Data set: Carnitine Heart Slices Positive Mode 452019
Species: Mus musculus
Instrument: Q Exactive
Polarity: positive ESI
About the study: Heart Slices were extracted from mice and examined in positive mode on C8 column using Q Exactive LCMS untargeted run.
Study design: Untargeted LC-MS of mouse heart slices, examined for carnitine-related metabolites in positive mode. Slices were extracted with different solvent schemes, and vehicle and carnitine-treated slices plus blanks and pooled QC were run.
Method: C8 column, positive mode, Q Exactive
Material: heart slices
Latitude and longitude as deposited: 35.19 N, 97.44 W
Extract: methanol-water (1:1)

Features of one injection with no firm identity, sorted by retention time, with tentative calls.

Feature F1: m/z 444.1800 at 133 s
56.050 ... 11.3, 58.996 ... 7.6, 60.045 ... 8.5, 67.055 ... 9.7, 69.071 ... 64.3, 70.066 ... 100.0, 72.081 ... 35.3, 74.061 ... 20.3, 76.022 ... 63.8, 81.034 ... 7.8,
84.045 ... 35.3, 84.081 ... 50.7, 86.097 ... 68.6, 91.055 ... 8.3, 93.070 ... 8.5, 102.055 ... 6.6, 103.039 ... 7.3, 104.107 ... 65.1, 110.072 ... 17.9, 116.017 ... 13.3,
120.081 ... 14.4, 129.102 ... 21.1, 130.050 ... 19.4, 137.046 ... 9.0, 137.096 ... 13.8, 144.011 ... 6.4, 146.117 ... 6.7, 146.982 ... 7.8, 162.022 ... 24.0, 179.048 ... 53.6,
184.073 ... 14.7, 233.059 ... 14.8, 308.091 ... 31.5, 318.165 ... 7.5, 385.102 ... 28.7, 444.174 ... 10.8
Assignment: Ion C19H30N3O7S+, likely [M+H]+ of C19H29N3O7S; structure open. Estimated probability 0.82.
Chance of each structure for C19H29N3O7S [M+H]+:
- CCCCC=CC=CC(=O)NC(CCC(=O)NC(CS)C(=O)NCC(=O)O)C(=O)O (in silico) 0.20
- not listed 0.80
Fragment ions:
- 318.165: C17H24N3OS+
- 308.091: C10H18N3O6S+
- 184.073: C7H10N3O3+
- 146.117: C7H16NO2+
- 144.011: C5H6NO2S+
- 137.096: C9H13O+
- 130.050: C5H8NO3+
- 129.102: C6H13N2O+
- 120.081: C8H10N+
- 116.017: C4H6NOS+
- 110.072: C5H8N3+
- 104.107: C5H14NO+
- 103.039: C4H7O3+
- 102.055: C4H8NO2+
- 93.070: C7H9+
- 91.055: C7H7+
- 86.097: C5H12N+
- 84.081: C5H10N+
- 84.045: C4H6NO+
- 81.034: C5H5O+
- 76.022: C2H6NS+
- 74.061: C3H8NO+
- 72.081: C4H10N+
- 70.066: C4H8N+
- 69.071: C5H9+
- 67.055: C5H7+
- 60.045: C2H6NO+
- 58.996: C2H3S+
- 56.050: C3H6N+

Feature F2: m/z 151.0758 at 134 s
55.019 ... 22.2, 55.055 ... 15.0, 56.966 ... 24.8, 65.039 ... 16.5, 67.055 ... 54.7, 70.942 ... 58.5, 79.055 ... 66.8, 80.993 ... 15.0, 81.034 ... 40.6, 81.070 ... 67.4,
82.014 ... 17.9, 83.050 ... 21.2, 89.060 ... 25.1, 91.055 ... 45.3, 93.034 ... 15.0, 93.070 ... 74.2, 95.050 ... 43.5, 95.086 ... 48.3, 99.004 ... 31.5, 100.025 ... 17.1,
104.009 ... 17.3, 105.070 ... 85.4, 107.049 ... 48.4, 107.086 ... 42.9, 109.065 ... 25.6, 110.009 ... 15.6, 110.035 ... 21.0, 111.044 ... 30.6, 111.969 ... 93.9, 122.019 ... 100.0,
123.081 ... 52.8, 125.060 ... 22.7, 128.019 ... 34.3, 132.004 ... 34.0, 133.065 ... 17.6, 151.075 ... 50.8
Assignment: Ion formula C9H11O2+; adduct and structure open. Estimated probability 0.92.
Fragment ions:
- 151.075: C9H11O2+ (precursor)
- 133.065: C9H9O+ (H2O lost)
- 125.060: C7H9O2+ (C2H2 lost)
- 123.081: C8H11O+ (CO lost)
- 111.044: C6H7O2+ (C3H4 lost)
- 109.065: C7H9O+ (C2H2O lost)
- 107.086: C8H11+ (CO2 lost)
- 107.049: C7H7O+ (C2H4O lost)
- 105.070: C8H9+ (CH2O2 lost)
- 95.086: C7H11+ (C2O2 lost)
- 95.050: C6H7O+ (C3H4O lost)
- 93.070: C7H9+ (C2H2O2 lost)
- 93.034: C6H5O+ (C3H6O lost)
- 91.055: C7H7+ (C2H4O2 lost)
- 83.050: C5H7O+ (C4H4O lost)
- 81.070: C6H9+ (C3H2O2 lost)
- 81.034: C5H5O+ (C4H6O lost)
- 79.055: C6H7+ (C3H4O2 lost)
- 67.055: C5H7+ (C4H4O2 lost)
- 65.039: C5H5+ (C4H6O2 lost)
- 55.055: C4H7+ (C5H4O2 lost)
- 55.019: C3H3O+ (C6H8O lost)

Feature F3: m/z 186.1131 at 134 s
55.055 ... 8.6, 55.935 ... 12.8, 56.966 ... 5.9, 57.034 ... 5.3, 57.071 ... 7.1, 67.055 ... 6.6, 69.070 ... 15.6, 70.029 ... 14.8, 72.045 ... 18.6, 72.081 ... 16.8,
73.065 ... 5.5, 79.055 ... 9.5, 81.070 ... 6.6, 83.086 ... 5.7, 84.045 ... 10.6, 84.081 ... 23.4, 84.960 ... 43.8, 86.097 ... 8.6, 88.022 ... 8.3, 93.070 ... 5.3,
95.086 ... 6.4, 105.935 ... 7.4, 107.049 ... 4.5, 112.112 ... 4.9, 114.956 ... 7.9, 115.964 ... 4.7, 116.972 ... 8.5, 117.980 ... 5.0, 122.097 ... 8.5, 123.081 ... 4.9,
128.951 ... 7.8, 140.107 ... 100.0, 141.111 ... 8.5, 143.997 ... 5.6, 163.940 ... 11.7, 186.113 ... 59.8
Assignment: Ion C9H16NO3+, likely [M+H]+ of C9H15NO3; structure open. Estimated probability 0.87.
Fragment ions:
- 186.113: C9H16NO3+ (precursor)
- 140.107: C8H14NO+ (CH2O2 lost)
- 123.081: C8H11O+ (CH5NO2 lost)
- 122.097: C8H12N+ (CH2O2 + H2O lost)
- 112.112: C7H14N+ (C2H2O3 lost)
- 107.049: C7H7O+ (C2H9NO2 lost)
- 95.086: C7H11+ (C2H5NO3 lost)
- 93.070: C7H9+ (C2H7NO3 lost)
- 86.097: C5H12N+
- 84.081: C5H10N+
- 84.045: C4H6NO+
- 83.086: C6H11+
- 81.070: C6H9+
- 79.055: C6H7+
- 73.065: C4H9O+
- 72.081: C4H10N+
- 72.045: C3H6NO+
- 70.029: C3H4NO+
- 69.070: C5H9+
- 67.055: C5H7+
- 57.071: C4H9+
- 57.034: C3H5O+
- 55.055: C4H7+

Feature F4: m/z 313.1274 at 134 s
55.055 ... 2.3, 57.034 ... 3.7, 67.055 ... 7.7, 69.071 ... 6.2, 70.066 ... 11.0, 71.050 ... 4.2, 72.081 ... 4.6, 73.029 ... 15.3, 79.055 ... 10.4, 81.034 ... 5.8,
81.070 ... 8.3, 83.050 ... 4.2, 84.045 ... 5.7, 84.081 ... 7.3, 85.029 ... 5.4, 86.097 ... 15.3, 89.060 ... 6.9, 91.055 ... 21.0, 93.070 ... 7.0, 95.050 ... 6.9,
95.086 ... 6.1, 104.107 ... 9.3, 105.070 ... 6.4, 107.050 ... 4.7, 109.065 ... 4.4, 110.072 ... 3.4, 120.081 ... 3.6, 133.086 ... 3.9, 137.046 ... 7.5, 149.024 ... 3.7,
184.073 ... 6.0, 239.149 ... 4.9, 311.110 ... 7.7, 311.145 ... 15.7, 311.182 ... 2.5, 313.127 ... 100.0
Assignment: Small ions: 120.081 C8H10N+, 110.072 C5H8N3+, 107.050 C7H7O+, 105.070 C8H9+, 104.107 C5H14NO+, 95.086 C7H11+, 95.050 C6H7O+, 93.070 C7H9+, 91.055 C7H7+, 89.060 C4H9O2+, 86.097 C5H12N+, 85.029 C4H5O2+, 84.081 C5H10N+, 84.045 C4H6NO+, 83.050 C5H7O+, 81.070 C6H9+, 81.034 C5H5O+, 79.055 C6H7+, 73.029 C3H5O2+, 72.081 C4H10N+, 71.050 C4H7O+, 70.066 C4H8N+, 69.071 C5H9+, 67.055 C5H7+, 57.034 C3H5O+, 55.055 C4H7+. Formula: undetermined. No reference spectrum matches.

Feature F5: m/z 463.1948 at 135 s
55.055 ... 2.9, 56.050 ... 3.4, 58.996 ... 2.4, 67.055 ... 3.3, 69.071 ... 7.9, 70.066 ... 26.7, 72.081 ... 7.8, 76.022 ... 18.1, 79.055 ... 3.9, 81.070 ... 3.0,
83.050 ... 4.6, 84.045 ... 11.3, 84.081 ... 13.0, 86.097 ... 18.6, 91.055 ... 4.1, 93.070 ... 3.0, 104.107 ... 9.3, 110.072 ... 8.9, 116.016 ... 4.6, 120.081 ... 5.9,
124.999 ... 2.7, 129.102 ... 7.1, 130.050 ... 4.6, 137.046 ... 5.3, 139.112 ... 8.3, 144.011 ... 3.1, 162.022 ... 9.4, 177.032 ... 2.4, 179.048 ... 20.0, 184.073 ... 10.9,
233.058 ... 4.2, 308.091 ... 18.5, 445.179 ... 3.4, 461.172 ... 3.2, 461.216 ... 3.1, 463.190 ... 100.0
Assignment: Small ions: 130.050 C5H8NO3+, 120.081 C8H10N+, 110.072 C5H8N3+, 104.107 C5H14NO+, 93.070 C7H9+, 91.055 C7H7+, 86.097 C5H12N+, 84.081 C5H10N+, 84.045 C4H6NO+, 83.050 C5H7O+, 81.070 C6H9+, 79.055 C6H7+, 72.081 C4H10N+, 70.066 C4H8N+, 69.071 C5H9+, 67.055 C5H7+, 56.050 C3H6N+, 55.055 C4H7+. Candidate ion formulas, none certain: C18H32N4O8P+, score 0.12. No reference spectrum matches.

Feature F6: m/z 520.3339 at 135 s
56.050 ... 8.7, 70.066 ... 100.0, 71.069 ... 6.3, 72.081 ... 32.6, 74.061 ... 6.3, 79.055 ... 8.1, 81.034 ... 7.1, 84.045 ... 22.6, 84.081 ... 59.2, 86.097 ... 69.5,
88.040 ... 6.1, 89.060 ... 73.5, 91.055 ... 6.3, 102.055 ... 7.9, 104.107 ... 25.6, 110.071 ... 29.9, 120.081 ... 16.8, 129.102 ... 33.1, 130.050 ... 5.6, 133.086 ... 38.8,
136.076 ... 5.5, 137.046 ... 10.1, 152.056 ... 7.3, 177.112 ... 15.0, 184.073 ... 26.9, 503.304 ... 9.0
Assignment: Best ion formula, uncertain: C22H50NO12+. Likely class: Organooxygen compounds. A better scan would help confirm this. Estimated probability 0.90.
Fragment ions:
- 184.073: C9H12O4+•
- 177.112: C8H17O4+
- 152.056: C4H10NO5+
- 137.046: C4H9O5+
- 133.086: C6H13O3+
- 91.055: C7H7+
- 89.060: C4H9O2+
- 81.034: C5H5O+
- 79.055: C6H7+

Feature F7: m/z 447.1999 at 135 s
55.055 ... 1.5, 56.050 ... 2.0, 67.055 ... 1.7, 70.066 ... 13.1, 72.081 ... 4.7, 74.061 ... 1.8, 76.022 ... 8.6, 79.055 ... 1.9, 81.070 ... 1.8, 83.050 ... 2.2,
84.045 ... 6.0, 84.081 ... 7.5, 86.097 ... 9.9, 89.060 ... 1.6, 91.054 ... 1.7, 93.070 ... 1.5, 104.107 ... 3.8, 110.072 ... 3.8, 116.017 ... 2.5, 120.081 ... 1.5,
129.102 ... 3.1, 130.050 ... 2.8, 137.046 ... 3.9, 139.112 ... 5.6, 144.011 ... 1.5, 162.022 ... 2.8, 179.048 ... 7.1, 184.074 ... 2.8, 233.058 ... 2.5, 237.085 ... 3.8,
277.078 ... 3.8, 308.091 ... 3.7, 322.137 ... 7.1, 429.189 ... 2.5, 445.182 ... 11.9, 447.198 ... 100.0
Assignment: Small ions: 130.050 C5H8NO3+, 120.081 C8H10N+, 110.072 C5H8N3+, 104.107 C5H14NO+, 93.070 C7H9+, 91.054 C7H7+, 89.060 C4H9O2+, 86.097 C5H12N+, 84.081 C5H10N+, 84.045 C4H6NO+, 83.050 C5H7O+, 81.070 C6H9+, 79.055 C6H7+, 74.061 C3H8NO+, 72.081 C4H10N+, 70.066 C4H8N+, 67.055 C5H7+, 56.050 C3H6N+, 55.055 C4H7+. Formula: undetermined. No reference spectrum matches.

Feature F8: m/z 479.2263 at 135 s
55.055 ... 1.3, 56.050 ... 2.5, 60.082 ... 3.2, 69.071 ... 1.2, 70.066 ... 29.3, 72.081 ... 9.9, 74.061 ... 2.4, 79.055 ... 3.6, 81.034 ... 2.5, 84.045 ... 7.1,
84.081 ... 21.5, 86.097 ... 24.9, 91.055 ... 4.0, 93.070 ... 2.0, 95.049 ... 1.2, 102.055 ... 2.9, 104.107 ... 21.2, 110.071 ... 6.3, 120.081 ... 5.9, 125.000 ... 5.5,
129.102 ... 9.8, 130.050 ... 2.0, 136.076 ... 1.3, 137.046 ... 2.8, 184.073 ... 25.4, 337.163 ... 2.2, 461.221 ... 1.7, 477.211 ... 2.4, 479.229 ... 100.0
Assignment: Small ions: 130.050 C5H8NO3+, 120.081 C8H10N+, 110.071 C5H8N3+, 104.107 C5H14NO+, 102.055 C4H8NO2+, 93.070 C7H9+, 91.055 C7H7+, 86.097 C5H12N+, 84.081 C5H10N+, 84.045 C4H6NO+, 81.034 C5H5O+, 79.055 C6H7+, 74.061 C3H8NO+, 72.081 C4H10N+, 70.066 C4H8N+, 60.082 C3H10N+, 56.050 C3H6N+. Formula: undetermined. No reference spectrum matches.

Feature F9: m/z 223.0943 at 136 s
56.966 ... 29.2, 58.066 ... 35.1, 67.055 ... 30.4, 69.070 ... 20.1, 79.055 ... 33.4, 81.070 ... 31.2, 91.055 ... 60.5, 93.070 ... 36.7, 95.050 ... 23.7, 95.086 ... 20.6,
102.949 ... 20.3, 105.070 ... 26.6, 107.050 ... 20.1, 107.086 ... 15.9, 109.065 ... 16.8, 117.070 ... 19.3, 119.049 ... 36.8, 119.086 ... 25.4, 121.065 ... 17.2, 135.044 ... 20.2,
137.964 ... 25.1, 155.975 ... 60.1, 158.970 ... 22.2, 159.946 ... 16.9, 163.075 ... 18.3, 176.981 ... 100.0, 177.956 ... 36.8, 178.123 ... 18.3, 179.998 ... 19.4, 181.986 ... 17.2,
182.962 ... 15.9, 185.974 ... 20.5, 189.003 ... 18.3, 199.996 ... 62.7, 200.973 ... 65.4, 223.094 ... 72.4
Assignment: Best ion formula, uncertain: C10H16NaO4+. A better scan would help confirm this.

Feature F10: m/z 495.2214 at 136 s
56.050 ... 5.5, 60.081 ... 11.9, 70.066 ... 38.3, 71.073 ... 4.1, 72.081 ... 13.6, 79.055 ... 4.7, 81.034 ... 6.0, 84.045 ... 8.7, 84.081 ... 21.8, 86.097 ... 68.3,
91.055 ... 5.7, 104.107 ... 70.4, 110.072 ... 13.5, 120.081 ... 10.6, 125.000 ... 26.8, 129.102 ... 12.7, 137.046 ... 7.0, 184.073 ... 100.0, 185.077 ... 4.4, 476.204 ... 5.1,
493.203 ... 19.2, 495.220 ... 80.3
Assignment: Small ions: 137.046 C5H5N4O+, 120.081 C8H10N+, 110.072 C5H8N3+, 104.107 C5H14NO+, 91.055 C7H7+, 86.097 C5H12N+, 84.081 C5H10N+, 84.045 C4H6NO+, 81.034 C5H5O+, 72.081 C4H10N+, 70.066 C4H8N+, 60.081 C3H10N+, 56.050 C3H6N+. Candidate ion formulas, none certain: C19H36N4O9P+, score 0.21. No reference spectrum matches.

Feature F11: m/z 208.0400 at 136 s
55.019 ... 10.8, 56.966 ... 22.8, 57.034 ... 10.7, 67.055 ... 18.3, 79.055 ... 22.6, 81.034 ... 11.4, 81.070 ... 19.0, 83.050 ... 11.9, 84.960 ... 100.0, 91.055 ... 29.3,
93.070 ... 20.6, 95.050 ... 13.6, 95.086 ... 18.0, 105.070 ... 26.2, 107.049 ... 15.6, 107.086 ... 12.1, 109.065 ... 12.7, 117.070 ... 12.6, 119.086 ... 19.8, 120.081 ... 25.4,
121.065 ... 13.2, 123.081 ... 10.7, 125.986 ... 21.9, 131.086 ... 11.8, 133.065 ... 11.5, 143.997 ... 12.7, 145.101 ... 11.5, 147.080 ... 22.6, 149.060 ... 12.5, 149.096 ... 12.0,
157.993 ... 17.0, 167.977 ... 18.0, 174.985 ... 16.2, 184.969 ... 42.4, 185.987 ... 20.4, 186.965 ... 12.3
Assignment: Small ions: 57.034 C3H5O+, 55.019 C3H3O+. Formula: undetermined. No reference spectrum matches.

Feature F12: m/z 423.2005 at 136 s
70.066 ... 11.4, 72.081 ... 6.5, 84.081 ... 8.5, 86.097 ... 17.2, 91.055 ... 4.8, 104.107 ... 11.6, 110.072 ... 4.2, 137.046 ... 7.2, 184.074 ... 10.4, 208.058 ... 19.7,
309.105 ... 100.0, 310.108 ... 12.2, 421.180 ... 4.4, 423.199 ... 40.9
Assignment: Small ions: 104.107 C5H14NO+, 86.097 C5H12N+, 84.081 C5H10N+, 72.081 C4H10N+, 70.066 C4H8N+. Formula: undetermined. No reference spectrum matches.

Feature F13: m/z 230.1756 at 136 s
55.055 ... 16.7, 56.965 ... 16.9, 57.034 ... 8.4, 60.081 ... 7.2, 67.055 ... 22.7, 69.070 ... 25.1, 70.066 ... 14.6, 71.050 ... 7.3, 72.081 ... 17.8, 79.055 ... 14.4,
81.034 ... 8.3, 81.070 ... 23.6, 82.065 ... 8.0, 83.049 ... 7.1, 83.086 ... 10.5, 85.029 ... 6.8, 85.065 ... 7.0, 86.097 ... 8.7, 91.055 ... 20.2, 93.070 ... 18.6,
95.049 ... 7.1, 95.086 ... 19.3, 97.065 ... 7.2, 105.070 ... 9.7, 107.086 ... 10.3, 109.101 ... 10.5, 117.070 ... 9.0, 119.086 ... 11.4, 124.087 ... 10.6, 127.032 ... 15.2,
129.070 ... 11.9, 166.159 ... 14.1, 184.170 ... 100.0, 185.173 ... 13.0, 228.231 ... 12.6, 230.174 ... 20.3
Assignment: Best ion formula, uncertain: C12H24NO3+. A better scan would help confirm this. Estimated probability 0.73.
Fragment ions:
- 230.174: C12H24NO3+ (precursor)
- 184.170: C11H22NO+ (CH2O2 lost)
- 166.159: C11H20N+ (CH2O2 + H2O lost)
- 119.086: C9H11+
- 117.070: C9H9+
- 109.101: C8H13+
- 107.086: C8H11+
- 105.070: C8H9+
- 97.065: C6H9O+
- 95.086: C7H11+
- 95.049: C6H7O+
- 93.070: C7H9+
- 91.055: C7H7+
- 86.097: C5H12N+
- 85.065: C5H9O+
- 85.029: C4H5O2+
- 83.086: C6H11+
- 83.049: C5H7O+
- 82.065: C5H8N+
- 81.070: C6H9+
- 81.034: C5H5O+
- 79.055: C6H7+
- 72.081: C4H10N+
- 71.050: C4H7O+
- 70.066: C4H8N+
- 69.070: C5H9+
- 67.055: C5H7+
- 60.081: C3H10N+
- 57.034: C3H5O+
- 55.055: C4H7+

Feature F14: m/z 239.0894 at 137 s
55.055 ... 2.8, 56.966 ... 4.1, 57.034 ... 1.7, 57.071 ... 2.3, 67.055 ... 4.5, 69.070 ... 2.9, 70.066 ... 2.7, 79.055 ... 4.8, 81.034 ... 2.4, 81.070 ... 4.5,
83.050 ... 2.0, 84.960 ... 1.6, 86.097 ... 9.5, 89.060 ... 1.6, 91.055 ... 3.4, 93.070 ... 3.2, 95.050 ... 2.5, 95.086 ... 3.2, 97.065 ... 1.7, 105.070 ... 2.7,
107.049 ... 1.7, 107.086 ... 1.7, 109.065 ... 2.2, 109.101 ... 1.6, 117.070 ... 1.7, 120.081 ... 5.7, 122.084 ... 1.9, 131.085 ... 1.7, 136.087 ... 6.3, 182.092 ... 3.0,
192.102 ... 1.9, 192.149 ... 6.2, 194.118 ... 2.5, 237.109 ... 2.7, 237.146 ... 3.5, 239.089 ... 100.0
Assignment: Small ions: 136.087 C7H10N3+, 131.085 C10H11+, 120.081 C8H10N+, 109.101 C8H13+, 107.086 C8H11+, 97.065 C6H9O+, 95.086 C7H11+, 95.050 C6H7O+, 93.070 C7H9+, 89.060 C4H9O2+, 86.097 C5H12N+, 83.050 C5H7O+, 81.070 C6H9+, 81.034 C5H5O+, 79.055 C6H7+, 70.066 C4H8N+, 69.070 C5H9+, 67.055 C5H7+, 57.071 C4H9+, 57.034 C3H5O+, 55.055 C4H7+. Formula: undetermined. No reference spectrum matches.

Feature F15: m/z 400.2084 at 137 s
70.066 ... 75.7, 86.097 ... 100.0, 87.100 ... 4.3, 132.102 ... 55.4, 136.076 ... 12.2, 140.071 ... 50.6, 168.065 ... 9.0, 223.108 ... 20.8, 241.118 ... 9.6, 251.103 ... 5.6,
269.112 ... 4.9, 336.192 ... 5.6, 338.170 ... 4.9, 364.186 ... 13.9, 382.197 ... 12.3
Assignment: Small ions: 86.097 C5H12N+, 70.066 C4H8N+. Candidate ion formulas, none certain: C18H30N3O7+, score 0.14. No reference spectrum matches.

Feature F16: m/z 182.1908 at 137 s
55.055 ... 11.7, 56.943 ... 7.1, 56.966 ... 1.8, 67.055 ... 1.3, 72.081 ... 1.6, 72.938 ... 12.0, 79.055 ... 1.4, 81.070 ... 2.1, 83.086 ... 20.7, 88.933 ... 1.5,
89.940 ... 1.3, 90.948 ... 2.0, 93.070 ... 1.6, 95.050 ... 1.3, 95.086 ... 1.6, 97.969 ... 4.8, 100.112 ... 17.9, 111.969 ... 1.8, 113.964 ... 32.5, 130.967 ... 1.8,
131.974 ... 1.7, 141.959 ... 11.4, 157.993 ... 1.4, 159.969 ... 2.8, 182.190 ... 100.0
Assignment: Ion formula C12H24N+; adduct and structure open.
